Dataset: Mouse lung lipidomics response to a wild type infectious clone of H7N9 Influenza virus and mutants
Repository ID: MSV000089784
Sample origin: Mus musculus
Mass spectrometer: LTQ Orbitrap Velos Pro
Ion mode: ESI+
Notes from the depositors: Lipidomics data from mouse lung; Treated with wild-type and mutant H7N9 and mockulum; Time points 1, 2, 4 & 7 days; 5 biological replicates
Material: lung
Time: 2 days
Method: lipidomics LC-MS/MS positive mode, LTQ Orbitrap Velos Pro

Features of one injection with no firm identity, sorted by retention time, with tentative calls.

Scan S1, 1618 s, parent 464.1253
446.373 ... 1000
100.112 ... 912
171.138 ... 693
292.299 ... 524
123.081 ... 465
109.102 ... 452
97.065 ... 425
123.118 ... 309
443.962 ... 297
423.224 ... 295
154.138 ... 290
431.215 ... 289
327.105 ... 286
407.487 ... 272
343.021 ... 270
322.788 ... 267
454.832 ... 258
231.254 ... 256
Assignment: By mass alone: 171.138 C10H19O2+, 123.118 C9H15+, 123.081 C8H11O+, 109.102 C8H13+, 100.112 C6H14N+, 97.065 C6H9O+.

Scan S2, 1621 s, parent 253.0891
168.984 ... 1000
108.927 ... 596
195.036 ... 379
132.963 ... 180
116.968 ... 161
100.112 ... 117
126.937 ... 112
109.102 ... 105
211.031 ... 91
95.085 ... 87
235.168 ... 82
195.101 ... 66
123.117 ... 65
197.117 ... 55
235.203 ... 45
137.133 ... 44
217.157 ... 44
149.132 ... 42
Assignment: By mass alone: 123.117 C9H15+, 109.102 C8H13+, 95.085 C7H11+.

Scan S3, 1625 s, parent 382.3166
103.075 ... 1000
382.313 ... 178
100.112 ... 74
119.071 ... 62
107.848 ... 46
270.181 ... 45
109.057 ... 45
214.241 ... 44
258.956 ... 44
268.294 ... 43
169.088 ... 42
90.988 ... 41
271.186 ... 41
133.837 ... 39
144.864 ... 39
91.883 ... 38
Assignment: By mass alone: 103.075 C5H11O2+, 100.112 C6H14N+.

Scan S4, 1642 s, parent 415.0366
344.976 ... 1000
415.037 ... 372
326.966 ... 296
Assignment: Reads as inorganic or metal-containing ion. (p = 0.80)

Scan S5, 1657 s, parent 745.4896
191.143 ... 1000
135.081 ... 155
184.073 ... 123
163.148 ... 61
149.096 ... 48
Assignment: By mass alone: 163.148 C12H19+, 135.081 C9H11O+. Tentative formulas, best first: C42H70N2O7P+ (83% of fragment height).

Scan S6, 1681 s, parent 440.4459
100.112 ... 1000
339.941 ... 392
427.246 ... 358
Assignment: Tentative composition C28H58NO2+. Class: Fatty Acyls. (p = 0.90).
Peaks: m/z 100.112 C6H14N+

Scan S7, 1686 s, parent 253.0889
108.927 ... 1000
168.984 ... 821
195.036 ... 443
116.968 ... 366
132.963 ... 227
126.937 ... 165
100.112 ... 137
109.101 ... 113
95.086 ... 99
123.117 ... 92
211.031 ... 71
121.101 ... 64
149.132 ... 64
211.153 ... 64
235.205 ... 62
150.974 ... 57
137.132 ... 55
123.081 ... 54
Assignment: By mass alone: 149.132 C11H17+, 123.117 C9H15+, 123.081 C8H11O+, 121.101 C9H13+, 109.101 C8H13+, 95.086 C7H11+.

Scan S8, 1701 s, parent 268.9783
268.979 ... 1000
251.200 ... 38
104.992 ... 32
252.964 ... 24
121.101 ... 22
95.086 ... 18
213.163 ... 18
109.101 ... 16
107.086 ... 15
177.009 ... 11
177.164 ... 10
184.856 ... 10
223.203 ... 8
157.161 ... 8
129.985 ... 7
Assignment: No confident match or formula.

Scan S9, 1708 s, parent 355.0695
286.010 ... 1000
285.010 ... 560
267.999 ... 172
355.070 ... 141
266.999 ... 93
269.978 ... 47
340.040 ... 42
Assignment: Reads as siloxane background ion. A better scan would help confirm this. (p = 0.93)

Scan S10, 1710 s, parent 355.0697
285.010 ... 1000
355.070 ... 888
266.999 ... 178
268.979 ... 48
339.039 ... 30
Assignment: Reads as siloxane background ion. (p = 0.95)

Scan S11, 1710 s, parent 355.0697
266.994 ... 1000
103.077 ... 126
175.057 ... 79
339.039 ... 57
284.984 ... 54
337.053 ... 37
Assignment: Reads as siloxane background ion. A better scan would help confirm this. (p = 0.93)

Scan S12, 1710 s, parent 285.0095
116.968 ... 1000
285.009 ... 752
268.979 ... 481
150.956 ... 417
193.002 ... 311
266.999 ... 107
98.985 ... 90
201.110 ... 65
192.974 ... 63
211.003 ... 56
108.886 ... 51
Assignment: Reads as inorganic or metal-containing ion. (p = 0.80)

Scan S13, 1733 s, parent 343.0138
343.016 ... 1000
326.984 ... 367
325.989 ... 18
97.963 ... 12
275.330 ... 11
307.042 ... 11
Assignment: Reads as inorganic or metal-containing ion. (p = 0.65)

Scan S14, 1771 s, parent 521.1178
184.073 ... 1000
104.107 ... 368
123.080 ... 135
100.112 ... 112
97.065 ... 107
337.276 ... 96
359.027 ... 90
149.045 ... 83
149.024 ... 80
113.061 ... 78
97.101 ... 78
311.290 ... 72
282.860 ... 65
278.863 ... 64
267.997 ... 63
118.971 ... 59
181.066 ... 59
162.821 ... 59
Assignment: By mass alone: 123.080 C8H11O+, 104.107 C5H14NO+, 100.112 C6H14N+, 97.101 C7H13+, 97.065 C6H9O+.

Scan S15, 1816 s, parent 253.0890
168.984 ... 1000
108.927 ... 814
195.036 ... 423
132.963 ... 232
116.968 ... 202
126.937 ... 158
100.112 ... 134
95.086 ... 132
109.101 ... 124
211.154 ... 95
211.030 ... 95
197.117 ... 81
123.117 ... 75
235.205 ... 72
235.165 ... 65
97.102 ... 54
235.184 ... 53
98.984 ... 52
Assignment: By mass alone: 123.117 C9H15+, 109.101 C8H13+, 97.102 C7H13+, 95.086 C7H11+.

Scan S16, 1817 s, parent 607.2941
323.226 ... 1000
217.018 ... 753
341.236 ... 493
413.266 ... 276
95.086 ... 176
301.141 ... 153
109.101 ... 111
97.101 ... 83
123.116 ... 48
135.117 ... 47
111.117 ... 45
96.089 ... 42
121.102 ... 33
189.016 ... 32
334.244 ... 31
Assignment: By mass alone: 109.101 C8H13+, 97.101 C7H13+, 95.086 C7H11+.

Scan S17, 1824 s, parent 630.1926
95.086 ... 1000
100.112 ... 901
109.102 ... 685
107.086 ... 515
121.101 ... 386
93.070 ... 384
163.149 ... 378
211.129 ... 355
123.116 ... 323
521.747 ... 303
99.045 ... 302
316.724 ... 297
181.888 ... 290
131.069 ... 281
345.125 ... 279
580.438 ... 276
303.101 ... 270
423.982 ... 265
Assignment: By mass alone: 163.149 C12H19+, 123.116 C9H15+, 121.101 C9H13+, 109.102 C8H13+, 107.086 C8H11+, 100.112 C6H14N+, 99.045 C5H7O2+, 95.086 C7H11+, 93.070 C7H9+.

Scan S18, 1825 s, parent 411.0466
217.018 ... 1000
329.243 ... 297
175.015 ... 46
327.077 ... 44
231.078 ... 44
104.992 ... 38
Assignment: Reads as inorganic or metal-containing ion. A better scan would help confirm this. (p = 0.76)

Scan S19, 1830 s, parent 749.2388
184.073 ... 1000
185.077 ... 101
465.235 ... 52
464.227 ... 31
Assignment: Tentative formulas, best first: C34H41N2O17+ (82% of fragment height).

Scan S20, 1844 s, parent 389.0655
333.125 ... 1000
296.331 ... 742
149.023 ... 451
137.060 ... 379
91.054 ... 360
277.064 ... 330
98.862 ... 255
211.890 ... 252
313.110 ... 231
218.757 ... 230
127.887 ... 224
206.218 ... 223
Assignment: By mass alone: 137.060 C8H9O2+, 91.054 C7H7+.

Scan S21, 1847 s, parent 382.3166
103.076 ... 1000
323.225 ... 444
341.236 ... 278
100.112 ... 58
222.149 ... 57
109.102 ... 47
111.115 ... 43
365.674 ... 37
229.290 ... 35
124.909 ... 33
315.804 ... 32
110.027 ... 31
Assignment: By mass alone: 103.076 C5H11O2+, 100.112 C6H14N+.

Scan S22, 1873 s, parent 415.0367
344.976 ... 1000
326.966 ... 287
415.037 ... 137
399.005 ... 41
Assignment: Reads as inorganic or metal-containing ion. (p = 0.80)

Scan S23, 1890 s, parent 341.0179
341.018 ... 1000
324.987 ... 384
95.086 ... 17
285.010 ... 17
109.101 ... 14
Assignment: Tentative formulas, best first: C10H15O9P2+ (74% of fragment height). If right, neutral C10H14O9P2, [M+H]+. If C10H15O9P2+: fragment formulas: 324.987 C9H11O9P2+, 95.086 C7H11+.

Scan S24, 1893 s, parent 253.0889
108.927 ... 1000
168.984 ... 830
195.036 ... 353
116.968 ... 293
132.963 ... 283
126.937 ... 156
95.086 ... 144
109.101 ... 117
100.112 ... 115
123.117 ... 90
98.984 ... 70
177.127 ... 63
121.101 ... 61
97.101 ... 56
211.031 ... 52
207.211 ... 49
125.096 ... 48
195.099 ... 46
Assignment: By mass alone: 123.117 C9H15+, 121.101 C9H13+, 109.101 C8H13+, 97.101 C7H13+, 95.086 C7H11+.

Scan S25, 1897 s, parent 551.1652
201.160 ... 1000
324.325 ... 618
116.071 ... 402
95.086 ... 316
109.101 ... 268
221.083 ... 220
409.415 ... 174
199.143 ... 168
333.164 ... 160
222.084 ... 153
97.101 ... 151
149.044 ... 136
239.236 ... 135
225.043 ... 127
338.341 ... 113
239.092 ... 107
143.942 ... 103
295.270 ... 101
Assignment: By mass alone: 116.071 C5H10NO2+, 109.101 C8H13+, 97.101 C7H13+, 95.086 C7H11+.
